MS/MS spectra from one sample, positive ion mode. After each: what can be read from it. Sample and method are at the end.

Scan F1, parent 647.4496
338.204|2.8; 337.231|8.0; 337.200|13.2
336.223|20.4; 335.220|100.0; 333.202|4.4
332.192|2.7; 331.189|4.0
Tentative composition C36H64NaO8+. Confidence 0.80. tR 6.5 min.
Annotated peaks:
  m/z 337.200 C17H30NaO5+
  m/z 335.220 C18H32NaO4+
  m/z 331.189 C18H28NaO4+

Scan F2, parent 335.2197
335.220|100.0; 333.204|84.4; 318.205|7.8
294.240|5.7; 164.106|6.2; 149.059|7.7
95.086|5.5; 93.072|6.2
Ion C18H32NaO4+, likely [M+Na]+ of C18H32O4; structure open. tR 6.5 min.

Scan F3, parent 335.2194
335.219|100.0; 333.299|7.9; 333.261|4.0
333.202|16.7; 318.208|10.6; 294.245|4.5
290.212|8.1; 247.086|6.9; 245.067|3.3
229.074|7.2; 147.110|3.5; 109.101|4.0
Tentative composition C18H32NaO4+. This scan alone may not settle the call. tR 6.5 min.

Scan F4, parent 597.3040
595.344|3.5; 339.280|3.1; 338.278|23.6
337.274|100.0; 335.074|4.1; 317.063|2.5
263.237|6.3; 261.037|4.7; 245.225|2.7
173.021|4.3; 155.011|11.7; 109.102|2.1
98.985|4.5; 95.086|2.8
A weak lead: LPI 18:2, C27H49O12P, [M+H]+. Confidence 0.67. tR 6.6 min.
Annotated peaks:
  m/z 337.274 C21H37O3+
  m/z 335.074 C9H20O11P+
  m/z 263.237 C18H31O+
  m/z 261.037 C6H14O9P+
  m/z 173.021 C3H10O6P+
  m/z 155.011 C3H8O5P+
  m/z 98.985 H4O4P+

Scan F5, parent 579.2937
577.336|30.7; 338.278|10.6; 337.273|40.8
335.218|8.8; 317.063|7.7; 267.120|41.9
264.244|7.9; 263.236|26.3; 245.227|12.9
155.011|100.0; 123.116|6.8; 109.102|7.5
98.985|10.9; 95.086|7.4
Tentative composition C27H48O11P+. This scan alone may not settle the call. tR 6.6 min.

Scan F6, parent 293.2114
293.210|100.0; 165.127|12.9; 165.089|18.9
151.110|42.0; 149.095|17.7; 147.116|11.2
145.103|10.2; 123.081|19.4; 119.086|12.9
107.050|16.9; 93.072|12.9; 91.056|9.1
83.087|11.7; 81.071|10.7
Ion C18H29O3+, likely [M+H]+ of C18H28O3; structure open. tR 6.7 min.

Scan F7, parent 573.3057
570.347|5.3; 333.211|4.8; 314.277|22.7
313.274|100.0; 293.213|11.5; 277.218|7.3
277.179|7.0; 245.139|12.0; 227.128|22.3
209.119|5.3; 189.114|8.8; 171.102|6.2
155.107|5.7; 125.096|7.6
A weak lead: LPI 16:0, C25H49O12P, [M+H]+. This scan alone may not settle the call. Confidence 0.66. tR 6.7 min.
Annotated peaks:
  m/z 313.274 C19H37O3+
  m/z 293.213 C18H29O3+
  m/z 245.139 C12H21O5+
  m/z 227.128 C12H19O4+
  m/z 209.119 C12H17O3+
  m/z 171.102 C9H15O3+
  m/z 155.107 C9H15O2+
  m/z 125.096 C8H13O+

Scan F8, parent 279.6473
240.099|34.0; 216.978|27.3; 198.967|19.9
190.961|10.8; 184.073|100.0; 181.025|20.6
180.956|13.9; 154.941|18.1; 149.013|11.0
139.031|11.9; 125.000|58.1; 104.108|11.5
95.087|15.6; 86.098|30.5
No formula scored well. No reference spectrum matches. tR 6.7 min.

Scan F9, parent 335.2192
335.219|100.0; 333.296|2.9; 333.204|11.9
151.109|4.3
Ion C18H32NaO4+, likely [M+Na]+ of C18H32O4; structure open. tR 6.8 min.

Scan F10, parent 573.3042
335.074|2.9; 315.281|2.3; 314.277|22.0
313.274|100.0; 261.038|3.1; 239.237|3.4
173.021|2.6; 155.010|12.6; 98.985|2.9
Probably LPI 16:0, C25H49O12P, as [M+H]+. Confidence 0.90. tR 6.8 min.
Annotated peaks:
  m/z 313.274 C19H37O3+
  m/z 155.010 C3H8O5P+

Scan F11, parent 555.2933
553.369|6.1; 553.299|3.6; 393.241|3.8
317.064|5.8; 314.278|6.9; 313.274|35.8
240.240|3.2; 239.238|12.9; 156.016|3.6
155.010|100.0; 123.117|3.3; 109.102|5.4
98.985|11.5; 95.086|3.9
Probably LPI 16:0, C25H49O12P, as [M+H-H2O]+. Confidence 0.81. tR 6.8 min.
Annotated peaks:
  m/z 317.064 C9H18O10P+
  m/z 313.274 C19H37O3+
  m/z 239.238 C16H31O+
  m/z 155.010 C3H8O5P+
  m/z 109.102 C8H13+
  m/z 98.985 H4O4P+

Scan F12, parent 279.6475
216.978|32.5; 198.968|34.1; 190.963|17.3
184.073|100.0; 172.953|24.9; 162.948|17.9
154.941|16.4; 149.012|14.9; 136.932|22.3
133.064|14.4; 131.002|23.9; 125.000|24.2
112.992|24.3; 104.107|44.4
No formula scored well. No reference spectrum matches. tR 6.9 min.

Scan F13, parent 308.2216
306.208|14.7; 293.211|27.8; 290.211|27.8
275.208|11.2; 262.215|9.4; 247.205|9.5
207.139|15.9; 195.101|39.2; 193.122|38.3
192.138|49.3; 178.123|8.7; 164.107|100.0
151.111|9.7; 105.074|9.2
Tentative composition C18H30NO3+. Confidence 0.87. tR 6.9 min.
Annotated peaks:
  m/z 290.211 C18H28NO2+
  m/z 207.139 C13H19O2+
  m/z 193.122 C12H17O2+
  m/z 192.138 C12H18NO+
  m/z 178.123 C11H16NO+
  m/z 164.107 C10H14NO+

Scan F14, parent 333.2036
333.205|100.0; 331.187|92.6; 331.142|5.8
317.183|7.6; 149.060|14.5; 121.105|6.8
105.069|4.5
Tentative composition C18H30NaO4+. tR 6.9 min.

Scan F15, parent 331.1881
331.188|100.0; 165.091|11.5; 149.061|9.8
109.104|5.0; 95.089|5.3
Ion C18H28NaO4+, likely [M+Na]+ of C18H28O4; structure open. tR 7.0 min.

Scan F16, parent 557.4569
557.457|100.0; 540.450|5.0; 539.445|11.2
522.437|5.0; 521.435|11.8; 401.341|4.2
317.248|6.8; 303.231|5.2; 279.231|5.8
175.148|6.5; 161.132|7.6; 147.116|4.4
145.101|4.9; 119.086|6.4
Tentative composition C36H61O4+. Confidence 0.81. tR 7.1 min.
Annotated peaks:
  m/z 557.457 precursor
  m/z 539.445 C36H59O3+
  m/z 521.435 C36H57O2+
  m/z 401.341 C27H45O2+
  m/z 317.248 C21H33O2+
  m/z 175.148 C13H19+
  m/z 161.132 C12H17+
  m/z 147.116 C11H15+
  m/z 145.101 C11H13+
  m/z 119.086 C9H11+

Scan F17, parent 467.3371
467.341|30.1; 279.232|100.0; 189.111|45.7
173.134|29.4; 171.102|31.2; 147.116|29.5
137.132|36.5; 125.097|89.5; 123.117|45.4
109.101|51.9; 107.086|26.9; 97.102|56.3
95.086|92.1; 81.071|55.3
Tentative composition C27H47O6+. Confidence 0.54. tR 7.2 min.
Annotated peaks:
  m/z 467.341 precursor
  m/z 279.232 C18H31O2+
  m/z 173.134 C13H17+
  m/z 171.102 C9H15O3+
  m/z 147.116 C11H15+
  m/z 137.132 C10H17+
  m/z 125.097 C8H13O+
  m/z 123.117 C9H15+
  m/z 109.101 C8H13+
  m/z 107.086 C8H11+
  m/z 97.102 C7H13+
  m/z 95.086 C7H11+

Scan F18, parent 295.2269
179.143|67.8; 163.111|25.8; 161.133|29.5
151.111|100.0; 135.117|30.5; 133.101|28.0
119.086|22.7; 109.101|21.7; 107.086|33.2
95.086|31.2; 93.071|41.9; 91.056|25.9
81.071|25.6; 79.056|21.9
Ion C18H31O3+, likely [M+H]+ of C18H30O3; structure open. Confidence 0.82. tR 7.2 min.
Annotated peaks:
  m/z 179.143 C12H19O+
  m/z 161.133 C12H17+
  m/z 151.111 C10H15O+
  m/z 135.117 C10H15+
  m/z 133.101 C10H13+
  m/z 119.086 C9H11+
  m/z 109.101 C8H13+
  m/z 107.086 C8H11+
  m/z 95.086 C7H11+
  m/z 93.071 C7H9+
  m/z 81.071 C6H9+

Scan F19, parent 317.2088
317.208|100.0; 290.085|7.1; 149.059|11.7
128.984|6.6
The ion is C18H30NaO3+. Another ion of the same compound would help confirm this. tR 7.2 min.

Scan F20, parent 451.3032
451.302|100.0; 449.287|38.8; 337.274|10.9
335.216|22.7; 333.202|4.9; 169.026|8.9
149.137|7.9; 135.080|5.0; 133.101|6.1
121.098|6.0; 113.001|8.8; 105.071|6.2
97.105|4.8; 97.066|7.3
Ion C24H44NaO6+, likely [M+Na]+ of C24H44O6; structure open. tR 7.4 min.

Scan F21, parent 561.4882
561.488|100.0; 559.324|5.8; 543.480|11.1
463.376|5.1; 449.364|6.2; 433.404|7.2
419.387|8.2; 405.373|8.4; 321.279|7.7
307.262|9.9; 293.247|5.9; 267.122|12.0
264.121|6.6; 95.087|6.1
The ion is C36H65O4+. This scan alone may not settle the call. tR 7.4 min.

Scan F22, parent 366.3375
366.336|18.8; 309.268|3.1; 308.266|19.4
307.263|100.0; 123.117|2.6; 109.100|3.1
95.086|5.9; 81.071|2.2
Ion C23H44NO2+, likely [M]+ of C23H44NO2; structure open. tR 7.4 min.

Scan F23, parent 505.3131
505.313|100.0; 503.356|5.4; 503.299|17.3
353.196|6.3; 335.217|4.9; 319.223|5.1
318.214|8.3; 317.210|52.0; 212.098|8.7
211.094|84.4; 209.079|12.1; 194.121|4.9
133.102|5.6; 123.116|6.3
Tentative composition C27H46NaO7+. Confidence 0.87. tR 7.5 min.
Annotated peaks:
  m/z 505.313 precursor
  m/z 353.196 C17H30NaO6+
  m/z 317.210 C18H30NaO3+
  m/z 211.094 C9H16NaO4+
  m/z 209.079 C9H14NaO4+
  m/z 133.102 C10H13+

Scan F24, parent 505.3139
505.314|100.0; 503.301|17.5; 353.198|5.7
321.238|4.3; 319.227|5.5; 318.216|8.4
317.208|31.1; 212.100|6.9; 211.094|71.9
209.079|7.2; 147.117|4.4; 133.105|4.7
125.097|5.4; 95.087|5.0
Tentative composition C27H46NaO7+. Confidence 0.87. tR 7.5 min.
Annotated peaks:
  m/z 505.314 precursor
  m/z 319.227 C20H31O3+
  m/z 211.094 C9H16NaO4+
  m/z 209.079 C9H14NaO4+
  m/z 147.117 C11H15+

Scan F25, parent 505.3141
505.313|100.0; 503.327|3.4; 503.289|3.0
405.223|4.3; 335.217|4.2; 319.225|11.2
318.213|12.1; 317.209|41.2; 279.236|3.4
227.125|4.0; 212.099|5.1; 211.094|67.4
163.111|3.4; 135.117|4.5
Tentative composition C27H46NaO7+. Confidence 0.87. tR 7.6 min.
Annotated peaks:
  m/z 505.313 precursor
  m/z 319.225 C18H32NaO3+
  m/z 317.209 C18H30NaO3+
  m/z 227.125 C10H20NaO4+
  m/z 211.094 C9H16NaO4+
  m/z 163.111 C9H16NaO+
  m/z 135.117 C10H15+

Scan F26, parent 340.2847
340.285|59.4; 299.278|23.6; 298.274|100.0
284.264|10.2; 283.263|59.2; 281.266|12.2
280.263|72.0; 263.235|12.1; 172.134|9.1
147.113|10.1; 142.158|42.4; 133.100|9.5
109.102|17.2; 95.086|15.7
Ion C20H38NO3+, likely [M+H]+ of C20H37NO3; structure open. Class: Fatty Acyls. This scan alone may not settle the call. Confidence 0.75. tR 7.9 min.
Annotated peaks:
  m/z 340.285 precursor
  m/z 298.274 C18H36NO2+
  m/z 283.263 C18H35O2+
  m/z 172.134 C9H18NO2+
  m/z 109.102 C8H13+
  m/z 95.086 C7H11+

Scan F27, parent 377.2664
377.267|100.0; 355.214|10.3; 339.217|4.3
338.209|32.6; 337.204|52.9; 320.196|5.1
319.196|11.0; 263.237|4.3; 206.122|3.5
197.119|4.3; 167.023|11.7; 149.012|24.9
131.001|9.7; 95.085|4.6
The ion is C21H38NaO4+. Another ion of the same compound would help confirm this. Some main peaks are unassigned, so the spectrum may be mixed. tR 8.1 min.

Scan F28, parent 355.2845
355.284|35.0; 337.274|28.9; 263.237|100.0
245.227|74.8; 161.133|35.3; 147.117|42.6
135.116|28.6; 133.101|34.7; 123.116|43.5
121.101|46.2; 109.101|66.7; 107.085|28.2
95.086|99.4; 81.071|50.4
Ion C21H39O4+, likely [M+H]+ of C21H38O4; structure open. Confidence 0.95. tR 8.2 min.
Annotated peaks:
  m/z 355.284 precursor
  m/z 337.274 C21H37O3+
  m/z 263.237 C18H31O+
  m/z 245.227 C18H29+
  m/z 161.133 C12H17+
  m/z 147.117 C11H15+
  m/z 133.101 C10H13+
  m/z 121.101 C9H13+
  m/z 109.101 C8H13+
  m/z 107.085 C8H11+
  m/z 95.086 C7H11+
  m/z 81.071 C6H9+

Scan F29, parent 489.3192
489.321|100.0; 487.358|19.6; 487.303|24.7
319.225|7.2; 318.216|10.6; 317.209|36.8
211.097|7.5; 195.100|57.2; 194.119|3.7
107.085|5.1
Tentative composition C27H46NaO6+. Confidence 0.59. tR 8.3 min.
Annotated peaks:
  m/z 489.321 precursor
  m/z 319.225 C18H32NaO3+
  m/z 317.209 C18H30NaO3+
  m/z 211.097 C11H15O4+
  m/z 195.100 C9H16NaO3+
  m/z 107.085 C8H11+

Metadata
Source given for the study: food metagenome
Mass spectrometer: maXis
Study design: Global FoodOmics survey of grain, nut, seed and legume foods, each extracted with ethanol and profiled by untargeted LC-MS/MS. The runs compare food types; no intervention is applied.
Preparation in this study: Standard ethanol extraction; C18 reversed-phase UHPLC; Bruker maXis Impact QTOF, positive polarity LC-MS/MS.
Method: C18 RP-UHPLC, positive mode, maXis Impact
Extract: ethanol
Material: poppy seed
Dataset: GFOP - Food - Plate11 grain nut
Tags: Global FoodOmics, GFOP, food, grain, nut, metabolome
MassIVE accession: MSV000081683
